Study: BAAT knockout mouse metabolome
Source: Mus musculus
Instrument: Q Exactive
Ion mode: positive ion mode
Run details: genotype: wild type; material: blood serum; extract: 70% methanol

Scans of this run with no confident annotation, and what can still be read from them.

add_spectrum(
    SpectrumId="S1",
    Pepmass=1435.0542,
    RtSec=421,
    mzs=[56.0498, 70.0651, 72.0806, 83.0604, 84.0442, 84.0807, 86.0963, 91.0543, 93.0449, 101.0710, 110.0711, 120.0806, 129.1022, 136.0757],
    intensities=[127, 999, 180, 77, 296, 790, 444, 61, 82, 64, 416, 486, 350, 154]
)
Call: Low-mass fragments fit 136.0757 C8H10NO+, 129.1022 C6H13N2O+, 120.0806 C8H10N+, 110.0711 C5H8N3+, 101.0710 C4H9N2O+, 93.0449 C5H5N2+, 91.0543 C7H7+, 86.0963 C5H12N+, 84.0807 C5H10N+, 84.0442 C4H6NO+, 83.0604 C4H7N2+, 72.0806 C4H10N+, 70.0651 C4H8N+, 56.0498 C3H6N+.

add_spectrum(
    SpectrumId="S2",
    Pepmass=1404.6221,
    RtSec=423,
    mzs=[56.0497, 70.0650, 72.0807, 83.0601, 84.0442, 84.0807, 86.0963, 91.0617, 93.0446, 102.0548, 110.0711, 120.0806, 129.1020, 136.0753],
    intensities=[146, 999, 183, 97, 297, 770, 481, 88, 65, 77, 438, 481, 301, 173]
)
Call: Low-mass fragments fit 136.0753 C8H10NO+, 129.1020 C6H13N2O+, 120.0806 C8H10N+, 110.0711 C5H8N3+, 102.0548 C4H8NO2+, 93.0446 C5H5N2+, 86.0963 C5H12N+, 84.0807 C5H10N+, 84.0442 C4H6NO+, 83.0601 C4H7N2+, 72.0807 C4H10N+, 70.0650 C4H8N+, 56.0497 C3H6N+.

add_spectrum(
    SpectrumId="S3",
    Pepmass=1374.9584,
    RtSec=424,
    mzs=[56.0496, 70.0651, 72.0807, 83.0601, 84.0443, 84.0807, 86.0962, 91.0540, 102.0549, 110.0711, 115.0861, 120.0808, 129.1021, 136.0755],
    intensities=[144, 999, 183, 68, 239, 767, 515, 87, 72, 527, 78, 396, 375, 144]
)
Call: Low-mass fragments fit 136.0755 C8H10NO+, 129.1021 C6H13N2O+, 120.0808 C8H10N+, 115.0861 C5H11N2O+, 110.0711 C5H8N3+, 102.0549 C4H8NO2+, 91.0540 C7H7+, 86.0962 C5H12N+, 84.0807 C5H10N+, 84.0443 C4H6NO+, 83.0601 C4H7N2+, 72.0807 C4H10N+, 70.0651 C4H8N+, 56.0496 C3H6N+.

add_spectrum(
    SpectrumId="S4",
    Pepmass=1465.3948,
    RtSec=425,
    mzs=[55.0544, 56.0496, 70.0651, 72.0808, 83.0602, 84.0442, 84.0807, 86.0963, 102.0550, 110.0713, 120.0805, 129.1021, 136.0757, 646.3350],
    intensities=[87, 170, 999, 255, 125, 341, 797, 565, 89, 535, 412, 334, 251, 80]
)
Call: Low-mass fragments fit 136.0757 C8H10NO+, 129.1021 C6H13N2O+, 120.0805 C8H10N+, 110.0713 C5H8N3+, 102.0550 C4H8NO2+, 86.0963 C5H12N+, 84.0807 C5H10N+, 84.0442 C4H6NO+, 83.0602 C4H7N2+, 72.0808 C4H10N+, 70.0651 C4H8N+, 56.0496 C3H6N+, 55.0544 C4H7+.

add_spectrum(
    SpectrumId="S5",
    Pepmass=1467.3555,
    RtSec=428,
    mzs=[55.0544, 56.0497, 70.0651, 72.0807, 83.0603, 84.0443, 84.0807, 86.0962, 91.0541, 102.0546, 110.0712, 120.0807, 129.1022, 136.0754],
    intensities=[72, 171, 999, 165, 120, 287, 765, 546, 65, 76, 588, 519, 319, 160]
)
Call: Low-mass fragments fit 136.0754 C8H10NO+, 129.1022 C6H13N2O+, 120.0807 C8H10N+, 110.0712 C5H8N3+, 102.0546 C4H8NO2+, 91.0541 C7H7+, 86.0962 C5H12N+, 84.0807 C5H10N+, 84.0443 C4H6NO+, 83.0603 C4H7N2+, 72.0807 C4H10N+, 70.0651 C4H8N+, 56.0497 C3H6N+, 55.0544 C4H7+.

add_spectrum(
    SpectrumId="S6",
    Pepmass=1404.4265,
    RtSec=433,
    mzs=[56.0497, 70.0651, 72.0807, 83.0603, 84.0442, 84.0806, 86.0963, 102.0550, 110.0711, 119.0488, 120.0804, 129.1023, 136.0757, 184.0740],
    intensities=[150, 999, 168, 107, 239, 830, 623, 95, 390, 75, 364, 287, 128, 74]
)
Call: Low-mass fragments fit 136.0757 C8H10NO+, 129.1023 C6H13N2O+, 120.0804 C8H10N+, 110.0711 C5H8N3+, 102.0550 C4H8NO2+, 86.0963 C5H12N+, 84.0806 C5H10N+, 84.0442 C4H6NO+, 83.0603 C4H7N2+, 72.0807 C4H10N+, 70.0651 C4H8N+, 56.0497 C3H6N+.

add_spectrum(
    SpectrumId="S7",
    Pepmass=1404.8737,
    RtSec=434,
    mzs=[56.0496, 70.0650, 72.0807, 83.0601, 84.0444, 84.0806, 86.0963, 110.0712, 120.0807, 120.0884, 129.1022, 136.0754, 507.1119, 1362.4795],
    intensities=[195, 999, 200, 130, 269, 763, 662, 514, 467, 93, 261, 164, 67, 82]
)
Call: Low-mass fragments fit 136.0754 C8H10NO+, 129.1022 C6H13N2O+, 120.0807 C8H10N+, 110.0712 C5H8N3+, 86.0963 C5H12N+, 84.0806 C5H10N+, 84.0444 C4H6NO+, 83.0601 C4H7N2+, 72.0807 C4H10N+, 70.0650 C4H8N+, 56.0496 C3H6N+.

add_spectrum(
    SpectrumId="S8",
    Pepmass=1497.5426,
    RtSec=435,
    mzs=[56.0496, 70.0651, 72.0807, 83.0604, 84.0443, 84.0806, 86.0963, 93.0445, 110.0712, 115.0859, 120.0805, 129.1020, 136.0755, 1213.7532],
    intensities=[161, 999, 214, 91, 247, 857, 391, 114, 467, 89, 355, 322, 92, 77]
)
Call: Low-mass fragments fit 136.0755 C8H10NO+, 129.1020 C6H13N2O+, 120.0805 C8H10N+, 115.0859 C5H11N2O+, 110.0712 C5H8N3+, 93.0445 C5H5N2+, 86.0963 C5H12N+, 84.0806 C5H10N+, 84.0443 C4H6NO+, 83.0604 C4H7N2+, 72.0807 C4H10N+, 70.0651 C4H8N+, 56.0496 C3H6N+.

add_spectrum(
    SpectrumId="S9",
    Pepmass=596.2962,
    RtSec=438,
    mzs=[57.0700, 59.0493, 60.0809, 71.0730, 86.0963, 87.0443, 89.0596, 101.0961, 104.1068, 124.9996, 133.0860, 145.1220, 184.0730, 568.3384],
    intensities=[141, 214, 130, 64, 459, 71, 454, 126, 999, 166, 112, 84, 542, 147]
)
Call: Ranked ion formulas (unconfirmed): C32H42N3O8+ 0.26. Low-mass fragments fit 145.1220 C8H17O2+, 133.0860 C6H13O3+, 104.1068 C5H14NO+, 101.0961 C6H13O+, 89.0596 C4H9O2+, 87.0443 C4H7O2+, 86.0963 C5H12N+, 60.0809 C3H10N+, 59.0493 C3H7O+, 57.0700 C4H9+.

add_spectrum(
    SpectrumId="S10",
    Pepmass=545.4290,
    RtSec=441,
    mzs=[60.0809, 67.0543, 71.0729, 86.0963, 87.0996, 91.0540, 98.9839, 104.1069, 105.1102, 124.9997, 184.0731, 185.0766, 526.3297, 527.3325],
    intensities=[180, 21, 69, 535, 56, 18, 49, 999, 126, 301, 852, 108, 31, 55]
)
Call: Low-mass fragments fit 104.1069 C5H14NO+, 86.0963 C5H12N+, 60.0809 C3H10N+.

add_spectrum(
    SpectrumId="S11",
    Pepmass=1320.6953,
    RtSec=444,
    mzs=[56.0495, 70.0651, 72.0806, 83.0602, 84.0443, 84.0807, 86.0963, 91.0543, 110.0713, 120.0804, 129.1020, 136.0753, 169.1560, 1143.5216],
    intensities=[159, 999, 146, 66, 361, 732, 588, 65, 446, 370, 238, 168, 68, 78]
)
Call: Low-mass fragments fit 136.0753 C8H10NO+, 129.1020 C6H13N2O+, 120.0804 C8H10N+, 110.0713 C5H8N3+, 91.0543 C7H7+, 86.0963 C5H12N+, 84.0807 C5H10N+, 84.0443 C4H6NO+, 83.0602 C4H7N2+, 72.0806 C4H10N+, 70.0651 C4H8N+, 56.0495 C3H6N+.

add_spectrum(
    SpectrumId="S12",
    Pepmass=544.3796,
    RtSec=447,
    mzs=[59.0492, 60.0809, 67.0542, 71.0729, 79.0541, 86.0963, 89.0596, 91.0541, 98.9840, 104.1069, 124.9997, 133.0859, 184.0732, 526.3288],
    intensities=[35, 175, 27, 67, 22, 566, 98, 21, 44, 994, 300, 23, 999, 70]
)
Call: Low-mass fragments fit 104.1069 C5H14NO+, 89.0596 C4H9O2+, 86.0963 C5H12N+, 60.0809 C3H10N+.

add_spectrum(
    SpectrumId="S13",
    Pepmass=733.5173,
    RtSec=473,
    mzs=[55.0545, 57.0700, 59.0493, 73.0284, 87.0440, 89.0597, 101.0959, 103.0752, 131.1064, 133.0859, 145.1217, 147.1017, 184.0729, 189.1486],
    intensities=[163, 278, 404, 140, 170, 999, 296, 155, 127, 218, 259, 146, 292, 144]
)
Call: Low-mass fragments fit 147.1017 C7H15O3+, 145.1217 C8H17O2+, 133.0859 C6H13O3+, 131.1064 C7H15O2+, 103.0752 C5H11O2+, 101.0959 C6H13O+, 89.0597 C4H9O2+, 87.0440 C4H7O2+, 73.0284 C3H5O2+, 59.0493 C3H7O+, 57.0700 C4H9+, 55.0545 C4H7+.

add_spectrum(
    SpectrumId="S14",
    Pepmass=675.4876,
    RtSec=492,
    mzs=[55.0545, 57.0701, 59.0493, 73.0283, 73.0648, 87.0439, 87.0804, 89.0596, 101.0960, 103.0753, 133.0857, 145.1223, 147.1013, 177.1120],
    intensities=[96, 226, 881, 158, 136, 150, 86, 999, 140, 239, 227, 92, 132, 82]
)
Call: Low-mass fragments fit 147.1013 C7H15O3+, 145.1223 C8H17O2+, 133.0857 C6H13O3+, 103.0753 C5H11O2+, 101.0960 C6H13O+, 89.0596 C4H9O2+, 87.0804 C5H11O+, 87.0439 C4H7O2+, 73.0648 C4H9O+, 73.0283 C3H5O2+, 59.0493 C3H7O+, 57.0701 C4H9+, 55.0545 C4H7+.

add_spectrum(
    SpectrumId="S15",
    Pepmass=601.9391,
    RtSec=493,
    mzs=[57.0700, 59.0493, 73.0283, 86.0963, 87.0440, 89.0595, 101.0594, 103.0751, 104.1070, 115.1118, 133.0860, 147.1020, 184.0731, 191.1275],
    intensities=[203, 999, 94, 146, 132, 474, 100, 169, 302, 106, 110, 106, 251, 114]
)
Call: Low-mass fragments fit 133.0860 C6H13O3+, 115.1118 C7H15O+, 104.1070 C5H14NO+, 103.0751 C5H11O2+, 101.0594 C5H9O2+, 89.0595 C4H9O2+, 87.0440 C4H7O2+, 86.0963 C5H12N+, 73.0283 C3H5O2+, 59.0493 C3H7O+, 57.0700 C4H9+.
